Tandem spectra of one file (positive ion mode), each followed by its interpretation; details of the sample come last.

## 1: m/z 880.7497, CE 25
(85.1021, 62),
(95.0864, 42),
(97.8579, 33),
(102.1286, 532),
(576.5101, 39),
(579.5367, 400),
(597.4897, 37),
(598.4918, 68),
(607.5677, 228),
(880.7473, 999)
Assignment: Composition C55H100NaO6+; not identified further. The selected precursor is its M+1 isotope peak. (p = 0.94) The spectrum may be mixed. RT = 16.7 min

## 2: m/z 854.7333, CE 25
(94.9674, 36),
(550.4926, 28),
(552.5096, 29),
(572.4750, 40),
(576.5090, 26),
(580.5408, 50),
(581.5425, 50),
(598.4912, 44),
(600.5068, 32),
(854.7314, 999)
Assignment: Tentative composition C53H98NaO6+. The selected precursor is its M+1 isotope peak. RT = 16.7 min

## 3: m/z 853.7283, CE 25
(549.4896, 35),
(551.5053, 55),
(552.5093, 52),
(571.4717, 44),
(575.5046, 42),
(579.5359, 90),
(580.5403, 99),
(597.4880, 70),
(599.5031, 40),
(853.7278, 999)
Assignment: Tentative composition C53H98NaO6+. Class: Glycerolipids. (p = 0.73). RT = 16.8 min.
Peak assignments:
853.7278 = C53H98NaO6+ (precursor)
579.5359 = C35H72NaO4+
575.5046 = C35H68NaO4+
551.5053 = C33H68NaO4+
549.4896 = C33H66NaO4+

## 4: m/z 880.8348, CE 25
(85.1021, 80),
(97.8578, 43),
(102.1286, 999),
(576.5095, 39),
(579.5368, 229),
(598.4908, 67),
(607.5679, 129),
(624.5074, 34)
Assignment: Tentative composition C55H110NO6+. (p = 0.86). RT = 16.8 min.
Peak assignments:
85.1021 = C6H13+

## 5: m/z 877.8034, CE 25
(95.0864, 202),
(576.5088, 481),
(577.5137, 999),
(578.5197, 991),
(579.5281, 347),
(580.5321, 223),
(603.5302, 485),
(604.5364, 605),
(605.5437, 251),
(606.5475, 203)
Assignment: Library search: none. No formula scored well. Low-mass fragments fit 95.0864 C7H11+. RT = 16.8 min

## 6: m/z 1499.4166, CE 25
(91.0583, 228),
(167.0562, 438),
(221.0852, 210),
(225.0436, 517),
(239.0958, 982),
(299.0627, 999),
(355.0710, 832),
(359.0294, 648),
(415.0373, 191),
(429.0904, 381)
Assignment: Likely siloxane background ion. (p = 0.95). RT = 16.8 min

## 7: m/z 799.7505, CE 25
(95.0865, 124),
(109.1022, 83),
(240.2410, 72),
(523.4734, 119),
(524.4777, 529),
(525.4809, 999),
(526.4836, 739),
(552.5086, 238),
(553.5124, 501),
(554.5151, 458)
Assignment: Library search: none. No formula scored well. Low-mass fragments fit 109.1022 C8H13+, 95.0865 C7H11+. RT = 16.8 min

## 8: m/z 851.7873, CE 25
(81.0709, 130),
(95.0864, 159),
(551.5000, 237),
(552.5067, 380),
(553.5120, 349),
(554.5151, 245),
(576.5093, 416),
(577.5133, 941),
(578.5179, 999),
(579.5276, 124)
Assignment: Tentative composition C52H103N2O6+. This ion alone may not settle the call. (p = 0.84). RT = 16.8 min.
Peak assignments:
578.5179 = C36H68NO4+
577.5133 = C36H67NO4+•
95.0864 = C7H11+
81.0709 = C6H9+

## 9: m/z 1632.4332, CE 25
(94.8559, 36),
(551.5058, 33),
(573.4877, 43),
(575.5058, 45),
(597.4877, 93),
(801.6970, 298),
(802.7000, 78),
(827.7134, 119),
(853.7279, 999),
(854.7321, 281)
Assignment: Composition C102H192NaO12+; not identified further. This ion alone may not settle the call. Some main peaks are unassigned, so the spectrum may be mixed. RT = 16.8 min

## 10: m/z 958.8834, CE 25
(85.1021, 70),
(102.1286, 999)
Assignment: Tentative composition C61H116NO6+. (p = 0.83). RT = 16.8 min.
Peak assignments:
85.1021 = C6H13+

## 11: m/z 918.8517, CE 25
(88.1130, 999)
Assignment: Tentative composition C58H112NO6+. A better scan would help confirm this. (p = 0.89). RT = 16.8 min

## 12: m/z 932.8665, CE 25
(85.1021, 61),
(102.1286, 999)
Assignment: Composition C59H114NO6+; not identified further. Class: Glycerolipids. A better scan would help confirm this. (p = 0.95). RT = 16.8 min.
Peak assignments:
85.1021 = C6H13+

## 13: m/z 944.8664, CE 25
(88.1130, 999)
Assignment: Tentative composition C60H114NO6+. (p = 0.82). RT = 16.8 min

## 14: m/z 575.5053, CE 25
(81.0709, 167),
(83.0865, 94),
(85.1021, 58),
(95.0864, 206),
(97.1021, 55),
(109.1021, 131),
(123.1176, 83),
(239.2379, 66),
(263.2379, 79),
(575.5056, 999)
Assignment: Ion C37H67O4+, likely [M+H-H2O]+ of C37H68O5; structure open. (p = 0.92). RT = 16.8 min.
Peak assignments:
575.5056 = C37H67O4+ (precursor)
123.1176 = C9H15+
109.1021 = C8H13+
97.1021 = C7H13+
95.0864 = C7H11+
85.1021 = C6H13+
83.0865 = C6H11+
81.0709 = C6H9+

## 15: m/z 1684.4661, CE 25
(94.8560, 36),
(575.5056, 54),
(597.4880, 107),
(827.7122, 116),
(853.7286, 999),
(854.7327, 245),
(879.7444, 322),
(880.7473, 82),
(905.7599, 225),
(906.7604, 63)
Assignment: Tentative composition C106H196NaO12+. This ion alone may not settle the call. Some main peaks are unassigned, so the spectrum may be mixed. RT = 16.8 min

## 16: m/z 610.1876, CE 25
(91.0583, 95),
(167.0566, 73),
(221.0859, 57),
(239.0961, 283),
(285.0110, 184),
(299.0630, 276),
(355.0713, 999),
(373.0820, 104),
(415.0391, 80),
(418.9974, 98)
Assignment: Likely siloxane background ion. (p = 0.95). RT = 16.8 min

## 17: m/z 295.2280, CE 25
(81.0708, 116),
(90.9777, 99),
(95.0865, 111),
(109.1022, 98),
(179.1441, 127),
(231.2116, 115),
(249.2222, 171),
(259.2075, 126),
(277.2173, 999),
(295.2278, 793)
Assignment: Ion C18H31O3+, likely [M+H]+ of C18H30O3; structure open. RT = 16.9 min

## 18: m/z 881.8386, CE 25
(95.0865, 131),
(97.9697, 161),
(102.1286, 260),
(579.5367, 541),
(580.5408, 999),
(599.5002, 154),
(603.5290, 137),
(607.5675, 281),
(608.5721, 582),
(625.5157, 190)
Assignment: Tentative composition C55H110NO6+. The selected precursor is its M+1 isotope peak. The spectrum may be mixed. RT = 16.9 min

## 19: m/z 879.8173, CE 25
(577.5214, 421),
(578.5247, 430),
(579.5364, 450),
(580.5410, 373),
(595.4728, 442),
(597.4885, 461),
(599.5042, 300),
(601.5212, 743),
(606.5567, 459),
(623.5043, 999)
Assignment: Composition C54H107N2O6+; not identified further. This ion alone may not settle the call. The spectrum may be mixed. RT = 16.9 min

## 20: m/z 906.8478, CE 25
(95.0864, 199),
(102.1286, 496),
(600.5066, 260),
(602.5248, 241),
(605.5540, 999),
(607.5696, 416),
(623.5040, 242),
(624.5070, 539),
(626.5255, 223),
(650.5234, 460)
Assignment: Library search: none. No formula scored well. Low-mass fragments fit 102.1286 C6H16N+, 95.0864 C7H11+. The spectrum may be mixed. RT = 16.9 min

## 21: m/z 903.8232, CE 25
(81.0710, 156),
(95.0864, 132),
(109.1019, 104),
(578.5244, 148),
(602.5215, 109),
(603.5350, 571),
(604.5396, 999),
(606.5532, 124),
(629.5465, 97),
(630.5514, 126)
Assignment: Composition C57H108NO6+; not identified further. The selected precursor is its M+1 isotope peak. RT = 16.9 min

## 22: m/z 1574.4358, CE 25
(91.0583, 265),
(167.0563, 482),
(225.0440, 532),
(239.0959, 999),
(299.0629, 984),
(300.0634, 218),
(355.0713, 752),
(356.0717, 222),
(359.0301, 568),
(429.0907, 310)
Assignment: Likely siloxane background ion. (p = 0.95). RT = 16.9 min

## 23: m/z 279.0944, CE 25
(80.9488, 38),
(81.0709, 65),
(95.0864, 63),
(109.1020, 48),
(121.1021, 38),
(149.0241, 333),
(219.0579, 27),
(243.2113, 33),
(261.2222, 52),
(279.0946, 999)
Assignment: Tentative composition C18H16OP+. The spectrum may be mixed. RT = 16.9 min

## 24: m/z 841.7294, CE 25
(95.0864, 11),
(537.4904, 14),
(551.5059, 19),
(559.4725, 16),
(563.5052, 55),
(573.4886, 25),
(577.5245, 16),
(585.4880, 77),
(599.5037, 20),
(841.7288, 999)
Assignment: Composition C52H98NaO6+; not identified further. Class: Glycerolipids. (p = 0.96). RT = 17.0 min.
Peak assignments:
841.7288 = C52H98NaO6+ (precursor)
577.5245 = C37H69O4+
573.4886 = C35H66NaO4+
563.5052 = C34H68NaO4+
559.4725 = C34H64NaO4+
551.5059 = C33H68NaO4+
95.0864 = C7H11+

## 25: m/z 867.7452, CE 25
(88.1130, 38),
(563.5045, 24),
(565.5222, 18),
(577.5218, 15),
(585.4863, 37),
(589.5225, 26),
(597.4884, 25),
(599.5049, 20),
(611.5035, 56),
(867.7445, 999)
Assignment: Tentative composition C54H100NaO6+. RT = 17.0 min

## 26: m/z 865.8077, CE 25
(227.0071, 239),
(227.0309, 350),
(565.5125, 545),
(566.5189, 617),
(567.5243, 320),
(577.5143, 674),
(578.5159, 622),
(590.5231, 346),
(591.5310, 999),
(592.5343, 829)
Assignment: Composition C54H106NO6+; not identified further. The selected precursor is its M+1 isotope peak. RT = 17.0 min

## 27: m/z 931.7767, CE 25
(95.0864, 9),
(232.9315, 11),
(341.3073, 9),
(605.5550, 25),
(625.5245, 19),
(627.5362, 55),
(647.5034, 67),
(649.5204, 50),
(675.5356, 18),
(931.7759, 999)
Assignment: Composition C59H104NaO6+; not identified further. Class: Glycerolipids. (p = 0.99). RT = 17.0 min.
Peak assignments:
931.7759 = C59H104NaO6+ (precursor)
675.5356 = C43H72NaO4+
649.5204 = C41H70NaO4+
627.5362 = C39H72NaO4+
625.5245 = C41H69O4+
341.3073 = C21H41O3+
95.0864 = C7H11+

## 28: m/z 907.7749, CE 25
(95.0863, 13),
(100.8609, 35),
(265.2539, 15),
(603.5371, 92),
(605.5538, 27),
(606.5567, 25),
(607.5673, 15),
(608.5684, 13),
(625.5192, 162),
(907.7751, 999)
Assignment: Composition C57H104NaO6+; not identified further. RT = 17.0 min

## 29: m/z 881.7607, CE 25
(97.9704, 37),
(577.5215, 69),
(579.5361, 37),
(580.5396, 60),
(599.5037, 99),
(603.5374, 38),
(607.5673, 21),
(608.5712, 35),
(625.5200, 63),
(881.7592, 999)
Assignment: Composition C55H102NaO6+; not identified further. (p = 0.94). RT = 17.0 min.
Peak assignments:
881.7592 = C55H102NaO6+ (precursor)
625.5200 = C39H70NaO4+
607.5673 = C37H76NaO4+
603.5374 = C37H72NaO4+
579.5361 = C35H72NaO4+
577.5215 = C35H70NaO4+

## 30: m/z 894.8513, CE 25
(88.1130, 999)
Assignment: Tentative composition C56H112NO6+. A better scan would help confirm this. (p = 0.85). RT = 17.1 min

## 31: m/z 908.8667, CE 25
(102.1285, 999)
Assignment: Tentative composition C57H114NO6+. (p = 0.88). RT = 17.1 min

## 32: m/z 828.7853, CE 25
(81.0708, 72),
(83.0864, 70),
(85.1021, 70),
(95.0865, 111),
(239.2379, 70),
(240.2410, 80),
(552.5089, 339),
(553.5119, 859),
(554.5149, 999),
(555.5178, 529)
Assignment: Tentative composition C54H102NO4+. This ion alone may not settle the call. (p = 0.57). RT = 17.1 min.
Peak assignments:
555.5178 = C38H67O2+
95.0865 = C7H11+
85.1021 = C6H13+
83.0864 = C6H11+
81.0708 = C6H9+

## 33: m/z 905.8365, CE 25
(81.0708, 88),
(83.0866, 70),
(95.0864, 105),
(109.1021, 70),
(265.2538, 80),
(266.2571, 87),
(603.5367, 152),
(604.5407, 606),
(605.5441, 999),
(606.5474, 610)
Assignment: Composition C57H110NO6+; not identified further. The selected precursor is its M+1 isotope peak. RT = 17.1 min

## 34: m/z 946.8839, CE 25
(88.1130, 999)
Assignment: Tentative composition C60H116NO6+. A better scan would help confirm this. (p = 0.82). RT = 17.1 min

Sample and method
Organism: Mus musculus
Mass spectrometer: Thermo Q Exactive Plus Orbitrap
Time: 16 weeks
Method: positive mode, reversed phase C18
Treatment: normal diet
Material: liver
Genotype: wild type
Sample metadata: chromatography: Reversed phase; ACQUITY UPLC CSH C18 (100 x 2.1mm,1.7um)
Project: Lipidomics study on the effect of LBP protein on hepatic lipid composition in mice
